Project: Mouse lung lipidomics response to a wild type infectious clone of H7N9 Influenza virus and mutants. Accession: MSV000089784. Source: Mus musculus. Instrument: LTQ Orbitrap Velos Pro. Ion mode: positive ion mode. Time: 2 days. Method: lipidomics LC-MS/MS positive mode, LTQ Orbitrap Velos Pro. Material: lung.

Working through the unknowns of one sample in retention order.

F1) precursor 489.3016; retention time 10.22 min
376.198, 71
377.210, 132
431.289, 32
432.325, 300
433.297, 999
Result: Ion formula probably C29H44O4P+. The selected precursor is its M+2 isotope peak.

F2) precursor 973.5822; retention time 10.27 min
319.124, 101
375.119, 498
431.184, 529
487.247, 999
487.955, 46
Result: Ion formula probably C58H87O8P2+. This ion alone may not settle the call. Estimated probability 0.60.
Peaks:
431.184 = C27H27O5+
487.247 = C31H35O5+

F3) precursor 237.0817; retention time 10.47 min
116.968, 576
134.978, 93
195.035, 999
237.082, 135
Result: Reads as calcium adduct ion (CaC8H21O3S+). Estimated probability 0.93.

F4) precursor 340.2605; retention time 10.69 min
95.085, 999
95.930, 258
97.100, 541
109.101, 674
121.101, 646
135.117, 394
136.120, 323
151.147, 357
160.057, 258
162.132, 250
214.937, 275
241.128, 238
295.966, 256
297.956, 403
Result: Ion formula probably C23H34NO+. Estimated probability 0.63.
Peaks:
95.085 = C7H11+
97.100 = C7H13+
109.101 = C8H13+
121.101 = C9H13+
135.117 = C10H15+
151.147 = C11H19+

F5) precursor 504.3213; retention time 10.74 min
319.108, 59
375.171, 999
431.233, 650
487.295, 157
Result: Ion formula probably C29H47NO4P+. Estimated probability 0.59.
Peaks:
319.108 = C17H20O4P+
375.171 = C21H28O4P+
431.233 = C25H36O4P+
487.295 = C29H44O4P+
Ranked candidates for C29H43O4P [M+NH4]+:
0.46 CC(C)(C)c1cc2c(c(C(C)(C)C)c1)OP(=O)(O)Oc1c(cc(C(C)(C)C)cc1C(C)(C)C)C2
0.54 not listed

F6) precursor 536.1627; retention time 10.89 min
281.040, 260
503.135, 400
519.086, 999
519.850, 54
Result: Reads as siloxane background ion. A better scan would help confirm this. Estimated probability 0.93.

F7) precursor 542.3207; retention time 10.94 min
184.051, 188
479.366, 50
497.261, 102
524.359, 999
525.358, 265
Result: Ion formula C28H49NO7P+; adduct and structure open. A better scan would help confirm this. Some main peaks are unassigned, so the spectrum may be mixed.

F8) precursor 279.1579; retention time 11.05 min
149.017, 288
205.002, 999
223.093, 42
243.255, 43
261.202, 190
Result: Ion formula C16H23O4+; adduct and structure open. A better scan would help confirm this. Some main peaks are unassigned, so the spectrum may be mixed.

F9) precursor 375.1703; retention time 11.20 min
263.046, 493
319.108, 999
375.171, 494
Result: Losses from the precursor: C4H8 to 319.108. Candidate ion formulas, none certain: C21H28O4P+ (score 0.57, explains 84%); C22H28ClO3+ (score 0.09, explains 84%). The first would be C21H27O4P as [M+H]+. Assuming C21H28O4P+: assigned ions: 319.108 C17H20O4P+, 263.046 C13H12O4P+. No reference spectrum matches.

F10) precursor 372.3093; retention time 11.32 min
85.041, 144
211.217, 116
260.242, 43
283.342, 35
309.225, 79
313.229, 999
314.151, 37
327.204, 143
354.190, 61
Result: Ion formula probably C21H42NO4+. Some main peaks are unassigned, so the spectrum may be mixed.

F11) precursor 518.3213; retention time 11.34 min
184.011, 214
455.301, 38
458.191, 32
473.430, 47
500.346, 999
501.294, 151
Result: Ion formula C26H49NO7P+; adduct and structure open. A better scan would help confirm this. Some main peaks are unassigned, so the spectrum may be mixed.

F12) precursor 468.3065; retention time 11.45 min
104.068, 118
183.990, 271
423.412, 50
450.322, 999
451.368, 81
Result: Ion formula probably C22H47NO7P+. A better scan would help confirm this. Some main peaks are unassigned, so the spectrum may be mixed.

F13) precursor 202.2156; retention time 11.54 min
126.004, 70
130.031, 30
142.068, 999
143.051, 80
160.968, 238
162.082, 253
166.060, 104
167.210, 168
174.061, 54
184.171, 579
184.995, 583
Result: Ion formula probably C12H28NO+. Some main peaks are unassigned, so the spectrum may be mixed.

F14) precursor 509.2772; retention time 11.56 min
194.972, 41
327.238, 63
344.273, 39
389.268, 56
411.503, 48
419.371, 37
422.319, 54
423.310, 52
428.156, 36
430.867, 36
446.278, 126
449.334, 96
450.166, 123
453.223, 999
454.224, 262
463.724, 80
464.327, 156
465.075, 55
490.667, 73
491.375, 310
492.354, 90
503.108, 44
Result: Ion formula probably C29H43NaO4P+. This ion alone may not settle the call.

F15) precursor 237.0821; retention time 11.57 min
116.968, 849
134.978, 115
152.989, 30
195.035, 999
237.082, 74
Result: Reads as calcium adduct ion (CaC8H21O3S+). Estimated probability 0.93.

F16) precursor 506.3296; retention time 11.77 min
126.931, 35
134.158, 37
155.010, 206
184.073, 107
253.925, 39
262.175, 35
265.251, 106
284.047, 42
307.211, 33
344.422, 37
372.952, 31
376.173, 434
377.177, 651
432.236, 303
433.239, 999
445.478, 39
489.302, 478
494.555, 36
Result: Losses from the precursor: NH3 to 489.302. Candidate ion formulas, none certain: C25H48NO9+ (score 0.77, explains 70%). The first would be C25H44O9 as [M+NH4]+. Assuming C25H48NO9+: fragment formulas: 489.302 C25H45O9+, 433.239 C21H37O9+, 377.177 C17H29O9+, 265.251 C18H33O+. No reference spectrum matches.

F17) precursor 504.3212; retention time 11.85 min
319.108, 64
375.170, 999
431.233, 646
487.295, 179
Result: Ion formula probably C29H47NO4P+. Estimated probability 0.59.
Peaks:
319.108 = C17H20O4P+
375.170 = C21H28O4P+
431.233 = C25H36O4P+
487.295 = C29H44O4P+
Ranked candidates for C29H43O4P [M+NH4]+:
0.46 CC(C)(C)c1cc2c(c(C(C)(C)C)c1)OP(=O)(O)Oc1c(cc(C(C)(C)C)cc1C(C)(C)C)C2
0.54 not listed

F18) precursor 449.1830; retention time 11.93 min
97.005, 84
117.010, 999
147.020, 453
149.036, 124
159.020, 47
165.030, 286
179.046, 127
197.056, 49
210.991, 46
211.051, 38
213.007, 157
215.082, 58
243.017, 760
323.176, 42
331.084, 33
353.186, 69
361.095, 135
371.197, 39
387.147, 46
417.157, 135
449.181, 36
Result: Ion formula probably C20H35O7P2+. Estimated probability 0.58.
Peaks:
97.005 = CH6O3P+
147.020 = C5H8O3P+
149.036 = C5H10O3P+
159.020 = C6H8O3P+
165.030 = C5H10O4P+
179.046 = C6H12O4P+
210.991 = C5H9O5P2+
213.007 = C5H11O5P2+
215.082 = C10H16O3P+
243.017 = C6H13O6P2+
323.176 = C18H28O3P+
353.186 = C19H30O4P+
361.095 = C15H23O6P2+
387.147 = C18H29O5P2+
417.157 = C19H31O6P2+
449.181 = C20H35O7P2+ precursor

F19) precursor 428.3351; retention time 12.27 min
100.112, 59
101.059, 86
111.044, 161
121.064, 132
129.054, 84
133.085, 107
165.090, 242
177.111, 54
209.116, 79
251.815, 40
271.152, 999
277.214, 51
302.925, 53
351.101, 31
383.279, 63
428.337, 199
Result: Candidate ion formulas, none certain: C24H46NO5+ (score 0.87, explains 77%). Assuming C24H46NO5+: main product ions: 383.279 C22H39O5+, 271.152 C14H23O5+, 209.116 C12H17O3+, 165.090 C10H13O2+, 129.054 C6H9O3+, 121.064 C8H9O+, 111.044 C6H7O2+, 101.059 C5H9O2+, 100.112 C6H14N+. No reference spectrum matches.

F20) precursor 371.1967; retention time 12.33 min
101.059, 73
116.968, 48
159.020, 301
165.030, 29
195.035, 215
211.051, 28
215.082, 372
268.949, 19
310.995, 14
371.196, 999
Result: Candidate ion formulas, none certain: C19H32O5P+ (score 0.17, explains 77%). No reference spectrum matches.

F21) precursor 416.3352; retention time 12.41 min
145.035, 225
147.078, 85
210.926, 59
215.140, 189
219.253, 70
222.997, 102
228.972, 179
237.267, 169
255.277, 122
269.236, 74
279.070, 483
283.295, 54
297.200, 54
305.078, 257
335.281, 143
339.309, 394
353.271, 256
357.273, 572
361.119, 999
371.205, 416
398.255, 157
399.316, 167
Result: Ion formula probably C23H46NO5+. A better scan would help confirm this. Some main peaks are unassigned, so the spectrum may be mixed.

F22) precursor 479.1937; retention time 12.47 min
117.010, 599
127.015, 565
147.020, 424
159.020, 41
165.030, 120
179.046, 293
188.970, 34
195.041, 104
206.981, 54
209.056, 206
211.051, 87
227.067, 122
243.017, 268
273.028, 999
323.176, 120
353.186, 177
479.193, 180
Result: Likely formula C21H36O8P2 ([M+H]+, ion C21H37O8P2+). Estimated probability 0.81.
Peaks:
127.015 = C2H8O4P+
147.020 = C5H8O3P+
159.020 = C6H8O3P+
165.030 = C5H10O4P+
179.046 = C6H12O4P+
195.041 = C6H12O5P+
206.981 = C2H9O7P2+
209.056 = C7H14O5P+
211.051 = C10H12O3P+
243.017 = C6H13O6P2+
273.028 = C7H15O7P2+
323.176 = C18H28O3P+
353.186 = C19H30O4P+
479.193 = C21H37O8P2+ precursor
Ranked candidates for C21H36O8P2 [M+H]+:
0.13 COP(=O)(OC)OCC1(CO)COP(Oc2ccc(C(C)(C)C)cc2C(C)(C)C)OC1 (in silico)
0.87 not listed
